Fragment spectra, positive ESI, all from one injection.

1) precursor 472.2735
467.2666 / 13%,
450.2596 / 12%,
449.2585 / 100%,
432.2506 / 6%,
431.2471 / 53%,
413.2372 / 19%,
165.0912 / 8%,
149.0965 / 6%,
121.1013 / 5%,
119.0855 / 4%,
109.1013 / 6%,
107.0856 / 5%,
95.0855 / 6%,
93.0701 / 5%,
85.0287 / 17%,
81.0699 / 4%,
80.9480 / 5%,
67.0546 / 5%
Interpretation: Small ions: 149.0965 C10H13O+, 121.1013 C9H13+, 109.1013 C8H13+, 95.0855 C7H11+, 85.0287 C4H5O2+, 67.0546 C5H7+. No confident formula. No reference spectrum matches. Retention time: 5.6 min.

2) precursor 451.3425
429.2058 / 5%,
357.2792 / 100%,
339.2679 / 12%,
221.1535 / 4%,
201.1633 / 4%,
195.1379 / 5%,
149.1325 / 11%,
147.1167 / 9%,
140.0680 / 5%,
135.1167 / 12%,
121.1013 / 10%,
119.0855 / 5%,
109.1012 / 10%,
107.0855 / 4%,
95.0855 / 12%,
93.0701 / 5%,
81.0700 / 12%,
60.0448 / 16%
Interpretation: Tentative composition C27H47O5+. Likely class: Steroids and steroid derivatives. Retention time: 5.7 min.
Chance of each structure for C27H46O5 [M+H]+: 0.11 CC(CCC(=O)OCCCO)C1CCC2C3CCC4CC(O)CCC4(C)C3CC(O)C12C | 0.89 none of these
Fragment ions: 81.0700: C6H9+ | 93.0701: C7H9+ | 95.0855: C7H11+ | 107.0855: C8H11+ | 109.1012: C8H13+ | 119.0855: C9H11+ | 121.1013: C9H13+ | 135.1167: C10H15+ | 147.1167: C11H15+ | 149.1325: C11H17+ | 195.1379: C12H19O2+ | 201.1633: C15H21+ | 221.1535: C14H21O2+ | 339.2679: C24H35O+ | 357.2792: C24H37O2+ loss of C3H10O3

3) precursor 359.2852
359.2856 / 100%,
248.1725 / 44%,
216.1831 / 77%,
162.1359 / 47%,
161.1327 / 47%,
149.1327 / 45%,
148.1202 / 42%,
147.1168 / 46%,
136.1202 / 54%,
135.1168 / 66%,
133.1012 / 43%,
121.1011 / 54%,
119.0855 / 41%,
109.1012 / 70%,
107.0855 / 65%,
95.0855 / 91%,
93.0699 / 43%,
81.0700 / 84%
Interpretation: Small ions: 149.1327 C11H17+, 147.1168 C11H15+, 135.1168 C10H15+, 133.1012 C10H13+, 121.1011 C9H13+, 119.0855 C9H11+, 109.1012 C8H13+, 107.0855 C8H11+, 95.0855 C7H11+, 93.0699 C7H9+, 81.0700 C6H9+. No confident formula. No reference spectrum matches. Retention time: 5.7 min.

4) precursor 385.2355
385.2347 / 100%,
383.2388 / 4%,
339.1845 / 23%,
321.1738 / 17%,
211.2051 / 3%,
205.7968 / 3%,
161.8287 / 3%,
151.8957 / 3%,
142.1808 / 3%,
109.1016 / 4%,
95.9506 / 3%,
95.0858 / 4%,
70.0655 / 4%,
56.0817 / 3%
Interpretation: Small ions: 109.1016 C8H13+, 95.0858 C7H11+, 70.0655 C4H8N+. Commonly read as 70.0655 (proline immonium), though other structures fit. No confident formula. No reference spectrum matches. Retention time: 5.7 min.

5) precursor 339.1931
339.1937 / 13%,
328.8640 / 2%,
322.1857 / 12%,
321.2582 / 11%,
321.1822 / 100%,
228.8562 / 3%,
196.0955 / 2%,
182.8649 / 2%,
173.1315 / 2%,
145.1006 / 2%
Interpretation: C20H28NaO3+; most likely C20H28O3 as [M+Na]+. No structure assigned. A better scan would help confirm this. Retention time: 5.8 min.
Chance of each structure for C20H28O3 [M+Na]+: 0.35 CC(C)(O)c1ccc2c(c1)CCC1C(C)(C(=O)O)CCCC21C | 0.11 CC(C)c1ccc2c(c1)C(O)CC1C(C)(C(=O)O)CCCC21C | 0.54 none of these
Fragment ions: 321.1822: C20H26NaO2+ loss of H2O | 339.1937: precursor

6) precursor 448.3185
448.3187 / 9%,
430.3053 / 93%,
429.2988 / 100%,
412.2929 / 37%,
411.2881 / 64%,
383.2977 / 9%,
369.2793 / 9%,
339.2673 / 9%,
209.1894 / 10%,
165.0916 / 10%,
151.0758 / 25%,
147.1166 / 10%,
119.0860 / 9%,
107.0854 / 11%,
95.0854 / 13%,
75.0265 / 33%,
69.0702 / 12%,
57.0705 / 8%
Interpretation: Small ions: 165.0916 C10H13O2+, 147.1166 C11H15+, 119.0860 C9H11+, 107.0854 C8H11+, 95.0854 C7H11+, 69.0702 C5H9+, 57.0705 C4H9+. Ranked ion formulas (unconfirmed): C25H42N3O4+ (77% of fragment height). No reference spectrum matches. Retention time: 5.9 min.

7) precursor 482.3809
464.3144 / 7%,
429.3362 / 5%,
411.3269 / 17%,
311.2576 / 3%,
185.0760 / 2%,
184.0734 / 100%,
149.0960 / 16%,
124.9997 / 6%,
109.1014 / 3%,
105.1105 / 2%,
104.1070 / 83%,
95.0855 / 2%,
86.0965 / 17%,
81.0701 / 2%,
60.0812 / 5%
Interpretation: Small ions: 104.1070 C5H14NO+, 86.0965 C5H12N+, 60.0812 C3H10N+. Commonly read as 104.1070 (choline), though other structures fit. No confident formula. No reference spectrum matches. Retention time: 6.0 min.

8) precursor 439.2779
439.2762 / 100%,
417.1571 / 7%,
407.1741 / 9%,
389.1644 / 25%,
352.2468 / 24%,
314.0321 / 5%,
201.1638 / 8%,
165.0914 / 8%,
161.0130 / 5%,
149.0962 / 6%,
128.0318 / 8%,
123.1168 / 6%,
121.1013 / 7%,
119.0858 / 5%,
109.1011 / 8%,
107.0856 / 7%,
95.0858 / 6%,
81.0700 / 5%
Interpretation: C21H40N2NaO6+; most likely C21H40N2O6 as [M+Na]+. No structure assigned. Likely class: Carboxylic acids and derivatives. This ion alone may not settle the call. Retention time: 6.0 min.
Fragment ions: 81.0700: C6H9+ | 95.0858: C7H11+ | 107.0856: C8H11+ | 109.1011: C8H13+ | 119.0858: C9H11+ | 121.1013: C9H13+ | 123.1168: C9H15+ | 128.0318: C3H7NNaO3+ | 149.0962: C10H13O+ | 165.0914: C10H13O2+ | 201.1638: C15H21+ | 439.2762: precursor

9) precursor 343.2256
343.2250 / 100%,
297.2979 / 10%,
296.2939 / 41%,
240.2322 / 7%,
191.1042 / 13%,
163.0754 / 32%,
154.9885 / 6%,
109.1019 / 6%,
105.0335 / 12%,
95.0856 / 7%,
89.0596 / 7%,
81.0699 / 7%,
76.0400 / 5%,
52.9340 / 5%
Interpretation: Small ions: 109.1019 C8H13+, 95.0856 C7H11+, 89.0596 C4H9O2+, 81.0699 C6H9+, 76.0400 C2H6NO2+. Commonly read as 89.0596 (polyethylene glycol unit), though other structures fit. No confident formula. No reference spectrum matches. Retention time: 6.1 min.

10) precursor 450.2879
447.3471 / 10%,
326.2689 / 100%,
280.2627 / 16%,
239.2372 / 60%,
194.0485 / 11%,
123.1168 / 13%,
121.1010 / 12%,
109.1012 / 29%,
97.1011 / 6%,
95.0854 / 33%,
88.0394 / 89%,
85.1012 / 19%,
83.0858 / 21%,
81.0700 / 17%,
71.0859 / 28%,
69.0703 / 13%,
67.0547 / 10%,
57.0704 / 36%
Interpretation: C22H44NO6S+; most likely C22H43NO6S as [M+H]+. No structure assigned. Likely class: Carboxylic acids and derivatives. Retention time: 6.2 min.
Fragment ions: 57.0704: C4H9+ | 67.0547: C5H7+ | 69.0703: C5H9+ | 71.0859: C5H11+ | 81.0700: C6H9+ | 83.0858: C6H11+ | 85.1012: C6H13+ | 88.0394: C3H6NO2+ | 95.0854: C7H11+ | 97.1011: C7H13+ | 109.1012: C8H13+ | 121.1010: C9H13+ | 123.1168: C9H15+ | 194.0485: C6H12NO4S+ | 239.2372: C16H31O+ | 280.2627: C18H34NO+ | 326.2689: C19H36NO3+

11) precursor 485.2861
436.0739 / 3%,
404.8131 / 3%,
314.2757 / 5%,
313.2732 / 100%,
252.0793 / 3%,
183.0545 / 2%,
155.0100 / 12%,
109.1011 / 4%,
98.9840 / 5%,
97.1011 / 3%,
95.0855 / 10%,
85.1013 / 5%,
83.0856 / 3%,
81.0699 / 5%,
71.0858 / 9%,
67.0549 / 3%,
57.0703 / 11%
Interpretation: Tentatively the lipid LPG 16:0 (C22H45O9P, [M+H]+). Retention time: 6.4 min.
Fragment ions: 57.0703: C4H9+ | 71.0858: C5H11+ | 81.0699: C6H9+ | 85.1013: C6H13+ | 95.0855: C7H11+ | 98.9840: H4O4P+ | 109.1011: C8H13+ | 155.0100: C3H8O5P+ | 313.2732: C19H37O3+

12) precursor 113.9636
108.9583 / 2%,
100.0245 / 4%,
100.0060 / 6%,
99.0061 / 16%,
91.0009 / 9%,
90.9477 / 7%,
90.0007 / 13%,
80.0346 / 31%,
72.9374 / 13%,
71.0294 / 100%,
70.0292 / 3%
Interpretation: Reads as iron adduct ion (FeC2H4NO+). A better scan would help confirm this. Retention time: 6.6 min.

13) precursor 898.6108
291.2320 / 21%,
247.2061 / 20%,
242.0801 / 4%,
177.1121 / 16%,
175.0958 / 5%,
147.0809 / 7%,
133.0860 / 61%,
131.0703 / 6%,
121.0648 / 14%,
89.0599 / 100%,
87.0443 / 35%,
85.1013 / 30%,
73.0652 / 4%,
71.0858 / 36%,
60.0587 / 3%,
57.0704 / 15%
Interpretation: [M+NH4]+ of C45H84O16; a weak lead is CCCCCCCCCc1ccc(OCCOCCOCCOCCOCCOCCOCCOCCOCCOCCOCCOCCOCCOCCOCCO)cc1 or something close to it. Likely class: Phenol ethers. Retention time: 6.6 min.
Chance of each structure for C45H84O16 [M+NH4]+: 0.38 CCCCCCCCCc1ccc(OCCOCCOCCOCCOCCOCCOCCOCCOCCOCCOCCOCCOCCOCCOCCO)cc1 | 0.06 CCCCCCCCCc1ccccc1OCCOCCOCCOCCOCCOCCOCCOCCOCCOCCOCCOCCOCCOCCOCCO | 0.04 CCC(C)CCC(CC)c1ccc(OCCOCCOCCOCCOCCOCCOCCOCCOCCOCCOCCOCCOCCOCCOCCO)cc1 | 0.04 CCCCCCC(C)(C)c1ccc(OCCOCCOCCOCCOCCOCCOCCOCCOCCOCCOCCOCCOCCOCCOCCO)cc1 | 0.03 CCCCCC(C)(CC)c1ccc(OCCOCCOCCOCCOCCOCCOCCOCCOCCOCCOCCOCCOCCOCCOCCO)cc1 | 0.45 none of these
Fragment ions: 57.0704: C4H9+ | 71.0858: C5H11+ | 73.0652: C4H9O+ | 85.1013: C6H13+ | 87.0443: C4H7O2+ | 89.0599: C4H9O2+ | 121.0648: C8H9O+ | 131.0703: C6H11O3+ | 133.0860: C6H13O3+ | 147.0809: C10H11O+ | 175.0958: C8H15O4+ | 177.1121: C8H17O4+ | 242.0801: C14H12NO3+ | 247.2061: C17H27O+ | 291.2320: C19H31O2+

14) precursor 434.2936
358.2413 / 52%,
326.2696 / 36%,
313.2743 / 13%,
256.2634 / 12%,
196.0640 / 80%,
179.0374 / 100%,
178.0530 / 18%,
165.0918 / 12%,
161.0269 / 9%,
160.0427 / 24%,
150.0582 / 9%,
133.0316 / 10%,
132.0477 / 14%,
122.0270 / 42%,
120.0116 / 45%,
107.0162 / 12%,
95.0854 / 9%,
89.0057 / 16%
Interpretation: [M+H]+ of C22H43NO5S; a weak lead is CCCCCCCCCCCCCCCC(=O)NC(CSCC(O)CO)C(=O)O or something close to it. Likely class: Carboxylic acids and derivatives. Retention time: 6.7 min.
Chance of each structure for C22H43NO5S [M+H]+: 0.51 CCCCCCCCCCCCCCCC(=O)NC(CSCC(O)CO)C(=O)O | 0.09 CCCCCCCCCCCCCCCC(=O)NC(CSC(CO)CO)C(=O)O | 0.40 none of these
Fragment ions: 89.0057: C3H5OS+ | 95.0854: C7H11+ | 107.0162: C3H7O2S+ | 120.0116: C3H6NO2S+ | 122.0270: C3H8NO2S+ | 132.0477: C5H10NOS+ | 133.0316: C5H9O2S+ | 150.0582: C5H12NO2S+ | 160.0427: C6H10NO2S+ | 161.0269: C6H9O3S+ | 165.0918: C10H13O2+ | 178.0530: C6H12NO3S+ | 179.0374: C6H11O4S+ | 196.0640: C6H14NO4S+ | 256.2634: C16H34NO+ | 313.2743: C19H37O3+ | 326.2696: C19H36NO3+ | 358.2413: C19H36NO3S+ loss of C3H8O2

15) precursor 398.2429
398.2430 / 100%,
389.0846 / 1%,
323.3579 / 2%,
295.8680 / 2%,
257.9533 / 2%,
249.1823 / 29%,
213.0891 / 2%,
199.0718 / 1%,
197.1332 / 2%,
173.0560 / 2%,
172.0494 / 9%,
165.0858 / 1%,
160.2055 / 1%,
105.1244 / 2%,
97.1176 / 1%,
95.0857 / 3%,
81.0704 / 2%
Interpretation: Small ions: 95.0857 C7H11+, 81.0704 C6H9+. No confident formula. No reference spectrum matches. Retention time: 6.7 min.

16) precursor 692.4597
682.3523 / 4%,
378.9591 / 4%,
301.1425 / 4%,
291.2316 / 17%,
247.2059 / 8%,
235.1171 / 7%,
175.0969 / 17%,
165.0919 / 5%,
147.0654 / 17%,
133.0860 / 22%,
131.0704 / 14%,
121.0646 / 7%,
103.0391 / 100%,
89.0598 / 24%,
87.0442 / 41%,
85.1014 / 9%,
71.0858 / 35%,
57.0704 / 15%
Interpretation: [M+NH4]+ of C35H62O12; a weak lead is CCCCCCCCCc1ccc(OCCOCCOCCOCCOCCOCCOCCOCCOCCOCC(=O)O)cc1 or something close to it. Retention time: 6.7 min.
Chance of each structure for C35H62O12 [M+NH4]+: 0.42 CCCCCCCCCc1ccc(OCCOCCOCCOCCOCCOCCOCCOCCOCCOCC(=O)O)cc1 | 0.06 CCC(C)CCC(CC)c1ccc(OCCOCCOCCOCCOCCOCCOCCOCCOCCOCC(=O)O)cc1 | 0.52 none of these
Fragment ions: 57.0704: C4H9+ | 71.0858: C5H11+ | 85.1014: C6H13+ | 87.0442: C4H7O2+ | 89.0598: C4H9O2+ | 103.0391: C4H7O3+ | 121.0646: C8H9O+ | 131.0704: C6H11O3+ | 133.0860: C6H13O3+ | 147.0654: C6H11O4+ | 165.0919: C10H13O2+ | 175.0969: C8H15O4+ | 235.1171: C10H19O6+ | 247.2059: C17H27O+ | 291.2316: C19H31O2+ | 301.1425: C18H21O4+

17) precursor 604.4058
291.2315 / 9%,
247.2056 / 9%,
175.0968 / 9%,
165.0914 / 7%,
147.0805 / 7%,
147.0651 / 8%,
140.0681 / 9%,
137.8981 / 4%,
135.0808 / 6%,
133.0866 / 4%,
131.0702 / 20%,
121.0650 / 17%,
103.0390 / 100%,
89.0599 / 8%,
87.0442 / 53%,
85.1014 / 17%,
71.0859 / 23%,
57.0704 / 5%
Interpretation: [M+NH4]+ of C31H54O10; best candidate, uncertain: CCCCCCCCCc1ccc(OCCOCCOCCOCCOCCOCCOCCOCC(=O)O)cc1. Likely class: Phenol ethers. Retention time: 6.7 min.
Chance of each structure for C31H54O10 [M+NH4]+: 0.50 CCCCCCCCCc1ccc(OCCOCCOCCOCCOCCOCCOCCOCC(=O)O)cc1 | 0.07 CCC(C)CCC(CC)c1ccc(OCCOCCOCCOCCOCCOCCOCCOCC(=O)O)cc1 | 0.43 none of these
Fragment ions: 57.0704: C4H9+ | 71.0859: C5H11+ | 85.1014: C6H13+ | 87.0442: C4H7O2+ | 89.0599: C4H9O2+ | 103.0390: C4H7O3+ | 121.0650: C8H9O+ | 131.0702: C6H11O3+ | 133.0866: C6H13O3+ | 135.0808: C9H11O+ | 147.0651: C6H11O4+ | 147.0805: C10H11O+ | 165.0914: C10H13O2+ | 175.0968: C8H15O4+ | 247.2056: C17H27O+ | 291.2315: C19H31O2+

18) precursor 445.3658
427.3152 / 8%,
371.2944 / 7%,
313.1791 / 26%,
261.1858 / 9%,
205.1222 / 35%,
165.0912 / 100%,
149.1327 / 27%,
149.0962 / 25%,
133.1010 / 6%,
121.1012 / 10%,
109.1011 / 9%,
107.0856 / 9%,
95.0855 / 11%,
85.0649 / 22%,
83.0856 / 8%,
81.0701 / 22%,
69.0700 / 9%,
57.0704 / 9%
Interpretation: Tentative composition C29H49O3+. Retention time: 6.8 min.
Fragment ions: 57.0704: C4H9+ | 69.0700: C5H9+ | 81.0701: C6H9+ | 83.0856: C6H11+ | 85.0649: C5H9O+ | 95.0855: C7H11+ | 107.0856: C8H11+ | 109.1011: C8H13+ | 121.1012: C9H13+ | 133.1010: C10H13+ | 149.0962: C10H13O+ | 149.1327: C11H17+ | 165.0912: C10H13O2+ | 205.1222: C13H17O2+ | 261.1858: C17H25O2+ | 371.2944: C25H39O2+ loss of C4H10O

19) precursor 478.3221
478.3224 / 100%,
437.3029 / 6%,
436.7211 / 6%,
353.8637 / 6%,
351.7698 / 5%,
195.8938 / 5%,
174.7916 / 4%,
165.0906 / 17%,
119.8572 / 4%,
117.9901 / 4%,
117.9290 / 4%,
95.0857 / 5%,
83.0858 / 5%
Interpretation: Small ions: 95.0857 C7H11+, 83.0858 C6H11+. No confident formula. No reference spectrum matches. Retention time: 6.8 min.

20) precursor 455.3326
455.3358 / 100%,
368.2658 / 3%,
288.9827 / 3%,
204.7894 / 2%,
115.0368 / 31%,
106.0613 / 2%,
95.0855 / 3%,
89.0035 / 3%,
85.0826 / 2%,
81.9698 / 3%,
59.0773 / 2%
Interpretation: Tentative composition C24H48NaO6+. A better scan would help confirm this. Retention time: 6.9 min.
Fragment ions: 95.0855: C7H11+ | 115.0368: C3H8NaO3+ | 455.3358: precursor

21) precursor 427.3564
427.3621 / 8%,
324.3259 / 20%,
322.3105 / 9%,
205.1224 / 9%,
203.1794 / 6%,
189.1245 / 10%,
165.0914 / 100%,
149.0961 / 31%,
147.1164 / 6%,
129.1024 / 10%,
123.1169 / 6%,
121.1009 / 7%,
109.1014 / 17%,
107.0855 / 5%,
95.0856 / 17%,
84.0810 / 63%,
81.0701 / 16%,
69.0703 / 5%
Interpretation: Small ions: 147.1164 C11H15+, 129.1024 C6H13N2O+, 123.1169 C9H15+, 121.1009 C9H13+, 109.1014 C8H13+, 95.0856 C7H11+, 84.0810 C5H10N+, 81.0701 C6H9+, 69.0703 C5H9+. Commonly read as 84.0810 (lysine or pipecolate immonium), though other structures fit. No confident formula. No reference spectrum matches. Retention time: 6.9 min.

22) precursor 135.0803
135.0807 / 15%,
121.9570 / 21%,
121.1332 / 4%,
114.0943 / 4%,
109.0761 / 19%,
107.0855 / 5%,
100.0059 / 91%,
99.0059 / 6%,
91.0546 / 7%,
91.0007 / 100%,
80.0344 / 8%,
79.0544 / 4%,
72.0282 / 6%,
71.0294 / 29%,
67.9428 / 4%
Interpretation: The ion is C9H11O+. May be an in-source fragment. Some main peaks are unassigned, so the spectrum may be mixed. Retention time: 6.9 min.

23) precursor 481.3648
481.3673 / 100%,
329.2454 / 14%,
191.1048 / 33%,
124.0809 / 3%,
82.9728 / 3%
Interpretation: Tentative composition C30H50NaO3+. A better scan would help confirm this. Retention time: 7.1 min.
Fragment ions: 191.1048: C10H16NaO2+ | 329.2454: C20H34NaO2+ | 481.3673: precursor

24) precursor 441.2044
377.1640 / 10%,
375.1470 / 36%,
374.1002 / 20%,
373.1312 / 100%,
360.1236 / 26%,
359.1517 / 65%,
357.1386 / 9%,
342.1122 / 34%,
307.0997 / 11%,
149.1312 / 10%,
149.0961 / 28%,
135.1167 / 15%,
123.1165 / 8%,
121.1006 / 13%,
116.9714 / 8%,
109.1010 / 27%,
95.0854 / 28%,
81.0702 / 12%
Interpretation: Small ions: 149.0961 C10H13O+, 135.1167 C10H15+, 123.1165 C9H15+, 121.1006 C9H13+, 109.1010 C8H13+, 95.0854 C7H11+, 81.0702 C6H9+. No confident formula. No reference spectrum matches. Retention time: 7.4 min.

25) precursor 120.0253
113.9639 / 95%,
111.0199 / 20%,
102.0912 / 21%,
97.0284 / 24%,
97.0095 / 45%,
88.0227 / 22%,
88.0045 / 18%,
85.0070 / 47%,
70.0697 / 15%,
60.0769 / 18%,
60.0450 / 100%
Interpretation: No confident formula. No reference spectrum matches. Retention time: 7.4 min.

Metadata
Source: Rattus norvegicus
Instrument: maXis
Preparation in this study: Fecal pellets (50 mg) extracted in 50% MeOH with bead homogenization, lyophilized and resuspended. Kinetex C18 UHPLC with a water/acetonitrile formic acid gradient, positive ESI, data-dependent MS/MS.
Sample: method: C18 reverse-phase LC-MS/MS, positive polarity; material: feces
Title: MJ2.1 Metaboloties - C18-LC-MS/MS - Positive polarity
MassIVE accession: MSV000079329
